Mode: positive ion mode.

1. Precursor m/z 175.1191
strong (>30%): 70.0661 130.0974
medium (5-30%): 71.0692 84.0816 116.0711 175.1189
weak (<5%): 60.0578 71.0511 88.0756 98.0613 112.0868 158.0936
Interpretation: Likely Arginine, NC(N)=NCCCC(N)C(=O)O (C6H14N4O2, [M+H]+). tR 14 s.

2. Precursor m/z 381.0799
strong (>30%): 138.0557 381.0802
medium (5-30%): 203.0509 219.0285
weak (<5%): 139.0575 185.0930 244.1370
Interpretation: Ion formula C15H18NaO10+; adduct and structure open. A better scan would help confirm this. tR 15 s.

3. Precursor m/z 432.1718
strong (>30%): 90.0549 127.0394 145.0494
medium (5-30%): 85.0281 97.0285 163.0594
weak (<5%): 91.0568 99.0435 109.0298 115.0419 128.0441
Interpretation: By mass alone: 127.0394 C6H7O3+, 97.0285 C5H5O2+, 90.0549 C3H8NO2+, 85.0281 C4H5O2+. tR 17 s.

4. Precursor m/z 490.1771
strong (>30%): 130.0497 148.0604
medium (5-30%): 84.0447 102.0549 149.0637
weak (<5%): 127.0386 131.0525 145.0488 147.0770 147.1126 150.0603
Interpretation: Reads as magnesium adduct ion (MgC17H30N4O11+). Confidence 0.56. tR 18 s.

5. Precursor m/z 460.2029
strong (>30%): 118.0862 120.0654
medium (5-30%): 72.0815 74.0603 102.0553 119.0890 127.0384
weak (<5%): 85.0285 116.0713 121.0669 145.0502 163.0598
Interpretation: Formula candidates: C17H34NO13+ 0.86. Assuming C17H34NO13+: fragment formulas: 145.0502 C6H9O4+, 127.0384 C6H7O3+. tR 19 s.

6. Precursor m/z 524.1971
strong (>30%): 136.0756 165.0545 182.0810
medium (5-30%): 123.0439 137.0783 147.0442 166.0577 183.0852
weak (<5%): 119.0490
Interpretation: By mass alone: 136.0756 C8H10NO+, 123.0439 C7H7O2+. Often a marker: 136.0756 (tyrosine immonium); isomers are possible. tR 21 s.

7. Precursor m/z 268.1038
strong (>30%): 136.0614 [C5H6N5+]
medium (5-30%): 152.0823 [C7H10N3O+] 164.0811 [C8H10N3O+] 178.0990 206.0908 224.1023 252.0974
weak (<5%): 85.0309 137.0457 196.1062 242.1147
Interpretation: Tentatively Adenosine, Nc1ncnc2c1ncn2C1OC(CO)C(O)C1O or a related isomer (C10H13N5O4, [M+H]+). Confidence 0.53. tR 28 s.
Chance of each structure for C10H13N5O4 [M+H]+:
  33% Adenosine, Nc1ncnc2c1ncn2C1OC(CO)C(O)C1O
  4% 2-(hydroxymethyl)-5-(2-imino-1H-purin-9-yl)oxolane-3,4-diol, N=c1nc2c(c[nH]1)ncn2C1OC(CO)C(O)C1O
  3% 2-(6-aminopurin-9-yl)-5-methoxyoxolane-3,4-diol, COC1OC(n2cnc3c(N)ncnc32)C(O)C1O
  60% not listed

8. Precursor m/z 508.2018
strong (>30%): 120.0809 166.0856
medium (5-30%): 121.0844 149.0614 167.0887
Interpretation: By mass alone: 120.0809 C8H10N+. Often a marker: 120.0809 (phenylalanine immonium); isomers are possible. tR 33 s.

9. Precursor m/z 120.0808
strong (>30%): 91.0538 [C7H7+ loss of CH3N] 95.0492 103.0538 [C8H7+ loss of NH3] 105.0448
medium (5-30%): 77.0405 102.0473 104.0613 [C8H8+•] 106.0498 118.0637 120.0791
weak (<5%): 92.0557
Interpretation: Ion formula C8H10N+; adduct and structure open. A better scan would help confirm this. Confidence 0.98. tR 34 s.

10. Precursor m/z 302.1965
strong (>30%): 102.0915 [C5H12NO+] 123.1165 [C9H15+] 302.1975 [C15H28NO5+ (precursor)]
medium (5-30%): 81.0707 [C6H9+] 84.0828 103.0966 128.1030
weak (<5%): 101.0240 [C4H5O3+]
Interpretation: Tentatively CC1(C)CC(OC(=O)CCC(=O)O)CC(C)(C)N1CCO (C15H27NO5, [M+H]+). Confidence 0.66. tR 53 s.
Chance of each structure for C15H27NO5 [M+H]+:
  66% CC1(C)CC(OC(=O)CCC(=O)O)CC(C)(C)N1CCO
  5% CC1(C)CC(O)CC(C)(C)N1CCOC(=O)CCC(=O)O
  4% CCON1C(C)(C)CC(OC(=O)CCC(=O)O)CC1(C)C
  3% CC(O)N1C(C)(C)CC(OC(=O)CCC(=O)O)CC1(C)C
  22% not listed

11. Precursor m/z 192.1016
strong (>30%): 150.0918 [C9H12NO+ loss of C2H2O] 192.1022 [C11H14NO2+ (precursor)]
medium (5-30%): 106.0660 [C7H8N+ loss of C4H6O2] 107.0739 108.0806 [C7H10N+ loss of C4H4O2] 134.0606 [C8H8NO+ loss of C3H6O] 135.0413 149.0823 151.0958 174.0934
Interpretation: Ion formula C11H14NO2+; adduct and structure open. A better scan would help confirm this. Confidence 0.93. tR 170 s.

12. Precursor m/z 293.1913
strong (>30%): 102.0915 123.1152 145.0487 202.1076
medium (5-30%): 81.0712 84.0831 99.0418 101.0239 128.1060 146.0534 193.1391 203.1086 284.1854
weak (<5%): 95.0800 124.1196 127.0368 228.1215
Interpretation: By mass alone: 102.0915 C5H12NO+. tR 191 s.

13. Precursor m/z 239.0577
strong (>30%): 152.0255 [C8H7ClN+ loss of C3H5NO2] 180.0213 [C9H7ClNO+ loss of C2H5NO] 182.0188
medium (5-30%): 117.0563 [C8H7N+•] 130.0630 131.0736 143.0719 154.0247 157.0752 [C10H9N2+ loss of CH3ClO2] 158.0844 [C10H10N2+•] 164.0248 166.0410 [C9H9ClN+ loss of C2H3NO2] 168.0392 176.0257 [C10H7ClN+ loss of CH5NO2] 177.0313 181.0244 193.0531 [C10H10ClN2+ loss of CH2O2] 222.0310 [C11H9ClNO2+ loss of NH3]
weak (<5%): 118.0606 141.0540 144.0556 144.0789 149.0143 159.0843 167.0462 178.0349 195.0504 204.0241
Interpretation: Ion C11H12ClN2O2+, likely [M+H]+ of C11H11ClN2O2; structure open. A better scan would help confirm this. Confidence 0.93. tR 192 s.
Chance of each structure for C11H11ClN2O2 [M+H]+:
  19% NC(Cc1c[nH]c2cc(Cl)ccc12)C(=O)O
  15% NC(Cc1c[nH]c2c(Cl)cccc12)C(=O)O
  9% 2-amino-3-(4-chloro-1H-indol-3-yl)propanoic acid, NC(Cc1c[nH]c2cccc(Cl)c12)C(=O)O
  4% 5-chloro-dl-tryptophan, NC(Cc1c[nH]c2ccc(Cl)cc12)C(=O)O
  53% not listed

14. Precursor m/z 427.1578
strong (>30%): 427.1563 [C18H28NaO10+ (precursor)]
medium (5-30%): 265.1039 [C12H18NaO5+]
weak (<5%): 255.0916
Interpretation: Ion C18H28NaO10+, likely [M+Na]+ of C18H28O10; structure open. A better scan would help confirm this. Confidence 0.81. tR 202 s.

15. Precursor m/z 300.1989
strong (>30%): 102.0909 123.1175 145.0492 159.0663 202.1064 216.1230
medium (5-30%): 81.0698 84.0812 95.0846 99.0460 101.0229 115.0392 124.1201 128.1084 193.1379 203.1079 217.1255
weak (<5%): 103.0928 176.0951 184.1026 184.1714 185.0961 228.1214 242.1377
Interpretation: Reads as magnesium adduct ion (MgC12H31NO4Na+). Confidence 0.56. tR 210 s.

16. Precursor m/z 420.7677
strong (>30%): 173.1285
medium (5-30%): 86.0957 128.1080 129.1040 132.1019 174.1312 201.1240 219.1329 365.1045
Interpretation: By mass alone: 173.1285 C8H17N2O2+, 132.1019 C6H14NO2+. tR 215 s.

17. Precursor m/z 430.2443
strong (>30%): 159.0646 [C7H11O4+ (piece *CCOC(=O)CCC(=O)OC)] 216.1229 [C10H18NO4+]
medium (5-30%): 99.0437 [C5H7O2+] 102.0904 [C5H12NO+] 115.0385 [C5H7O3+ (piece *C(=O)CCC(=O)OC)] 123.1162 [C9H15+] 217.1272 242.1396 [C12H20NO4+] 430.2444 [C21H36NO8+ (precursor)]
weak (<5%): 81.0691 84.0807 176.0920 [C7H14NO4+] 218.1251
Interpretation: Likely COC(=O)CCC(=O)OCCN1C(C)(C)CC(OC(=O)CCC(=O)OC)CC1(C)C (C21H35NO8, [M+H]+). Confidence 0.78. tR 236 s.
Chance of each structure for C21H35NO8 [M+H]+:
  78% COC(=O)CCC(=O)OCCN1C(C)(C)CC(OC(=O)CCC(=O)OC)CC1(C)C
  22% not listed

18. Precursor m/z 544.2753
strong (>30%): 147.1167 [C11H15+] 165.1275 [C11H17O+] 193.1225 [C12H17O2+] 322.2015 [C18H28NO4+]
medium (5-30%): 105.0690 [C8H9+] 119.0844 121.1010 [C9H13+] 130.0861 [C6H12NO2+] 148.1198 175.1124 [C12H15O+] 194.1251 304.1926 323.2038
weak (<5%): 107.0857 [C8H11+] 127.0380 145.0483 149.1301 166.1311 176.1154
Interpretation: Ion formula probably C26H42NO11+. Confidence 0.59. tR 246 s.

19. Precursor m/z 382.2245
strong (>30%): 147.1170 [C11H15+]
medium (5-30%): 105.0710 119.0860 [C9H11+] 121.1015 [C9H13+] 148.1211 165.1287 175.1128 193.1235
weak (<5%): 79.0548 91.0544 [C7H7+] 130.0878 133.1020 166.1298 194.1267 304.1928 322.2002
Interpretation: Ion formula probably C20H32NO6+. Another ion of the same compound would help confirm this. Confidence 0.62. tR 267 s.

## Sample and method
Source given for the study: food metagenome
Instrument: maXis
Method: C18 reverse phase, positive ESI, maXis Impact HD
Material: food
Extract: ethanol-water
Project: GFOP - Food - Plate1-26;28
